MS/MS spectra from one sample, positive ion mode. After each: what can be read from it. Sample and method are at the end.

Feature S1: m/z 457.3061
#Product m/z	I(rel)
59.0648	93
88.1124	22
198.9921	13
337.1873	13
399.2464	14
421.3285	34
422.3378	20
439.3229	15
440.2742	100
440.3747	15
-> Losses from the precursor: HCl to 421.3285. By mass alone: 88.1124 C5H14N+. RT = 1.3 min

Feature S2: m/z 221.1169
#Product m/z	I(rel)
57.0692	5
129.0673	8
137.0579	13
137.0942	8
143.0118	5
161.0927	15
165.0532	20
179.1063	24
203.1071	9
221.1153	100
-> Tentative composition C13H17O3+. The call may need more than this one scan. RT = 0.9 min

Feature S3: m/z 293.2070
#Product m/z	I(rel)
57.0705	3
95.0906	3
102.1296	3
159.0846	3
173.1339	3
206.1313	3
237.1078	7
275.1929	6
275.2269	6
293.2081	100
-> By mass alone: 57.0705 C4H9+. RT = 0.9 min

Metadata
Sample origin: Mus musculus
Genotype: wild type
Method: QTOF positive mode
Treatment: adipocyte conditioned medium, BSA
Material: macrophages
Data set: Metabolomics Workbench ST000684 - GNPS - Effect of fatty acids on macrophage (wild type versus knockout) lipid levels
